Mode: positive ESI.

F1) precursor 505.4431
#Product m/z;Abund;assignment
85.1049;5;
111.1166;5;C8H15+
117.0921;44;C6H13O2+
127.1507;12;
133.1005;7;C10H13+
141.1643;12;C10H21+
171.1367;100;C10H19O2+
172.1432;13;
175.1337;15;C9H19O3+
187.1351;5;
193.1404;13;
195.2096;5;C14H27+
197.2285;21;
198.2325;6;
233.1736;8;C12H25O4+
251.1850;6;C12H27O5+
255.2686;46;C17H35O+
256.2696;16;
313.3117;38;C20H41O2+
489.4157;5;C28H57O6+
503.2816;12;
505.4438;34;C29H61O6+ precursor
Likely formula C29H60O6 ([M+H]+, ion C29H61O6+). Likely class: Organooxygen compounds. This scan alone may not settle the call. Retention time: 8.8 min.
Possible structures for C29H60O6 [M+H]+ (probability): CCCCCCCCCCCCCCOCC(C)OCC(C)OCC(C)OCC(C)OCC(C)O (in silico) (14%); not listed (86%)

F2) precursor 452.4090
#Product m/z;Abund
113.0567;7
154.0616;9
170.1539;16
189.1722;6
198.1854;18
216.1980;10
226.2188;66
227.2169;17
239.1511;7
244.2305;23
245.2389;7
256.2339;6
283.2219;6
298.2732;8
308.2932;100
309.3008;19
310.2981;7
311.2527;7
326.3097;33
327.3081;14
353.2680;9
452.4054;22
Tentative composition C28H54NO3+. This scan alone may not settle the call. Retention time: 8.8 min.

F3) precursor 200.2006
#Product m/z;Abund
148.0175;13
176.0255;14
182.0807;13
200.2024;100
Ion formula C12H26NO+; adduct and structure open. Retention time: 8.9 min.

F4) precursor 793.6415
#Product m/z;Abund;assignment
95.0846;6;C7H11+
115.0762;9;C6H11O2+
117.0913;16;C6H13O2+
145.1211;100;C8H17O2+
146.1259;29;
173.1198;6;
175.1318;32;C9H19O3+
176.1399;9;
191.1209;6;
217.1786;8;C12H25O3+
218.1824;6;
233.1745;18;C12H25O4+
271.1953;6;
289.2386;33;C16H33O4+
290.2462;11;
291.2193;8;
331.1768;5;C16H27O7+
361.2943;12;C20H41O5+
421.2481;5;
505.4124;11;C28H57O7+
523.3831;7;C27H55O9+
539.3811;5;C27H55O10+
Tentative composition C44H89O11+. Retention time: 8.9 min.

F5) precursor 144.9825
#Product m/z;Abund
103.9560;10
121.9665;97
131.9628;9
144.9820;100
Tentative composition C5H2N2NaS+. This scan alone may not settle the call. Much of the strong signal is not assigned to this ion. Retention time: 8.9 min.

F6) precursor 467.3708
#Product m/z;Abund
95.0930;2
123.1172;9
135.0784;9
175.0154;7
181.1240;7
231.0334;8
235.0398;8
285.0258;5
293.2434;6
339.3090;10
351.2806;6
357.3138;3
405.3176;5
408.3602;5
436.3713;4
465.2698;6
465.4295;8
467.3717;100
Tentative composition C26H52NaO5+. This ion alone may not settle the call. Retention time: 8.9 min.

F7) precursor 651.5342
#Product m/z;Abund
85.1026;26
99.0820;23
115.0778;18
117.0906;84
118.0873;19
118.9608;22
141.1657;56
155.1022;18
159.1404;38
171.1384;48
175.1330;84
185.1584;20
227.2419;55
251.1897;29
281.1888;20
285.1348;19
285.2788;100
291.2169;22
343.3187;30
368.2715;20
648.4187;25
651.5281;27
Tentative composition C36H75O9+. This scan alone may not settle the call. Retention time: 8.9 min.

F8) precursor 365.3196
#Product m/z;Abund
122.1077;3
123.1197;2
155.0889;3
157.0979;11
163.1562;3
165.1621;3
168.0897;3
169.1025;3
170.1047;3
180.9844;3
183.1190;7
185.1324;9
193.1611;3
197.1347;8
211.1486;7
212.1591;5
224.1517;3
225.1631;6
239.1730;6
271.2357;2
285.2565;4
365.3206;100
Tentative composition C27H41+. This scan alone may not settle the call. Retention time: 9.0 min.

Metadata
Organism: Homo sapiens
Acquired on: maXis
Preparation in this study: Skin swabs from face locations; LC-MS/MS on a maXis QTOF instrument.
Sample: treatment: Colgate facial cleanser; time: day 14, 88 hours after use; material: facial skin swab
Project: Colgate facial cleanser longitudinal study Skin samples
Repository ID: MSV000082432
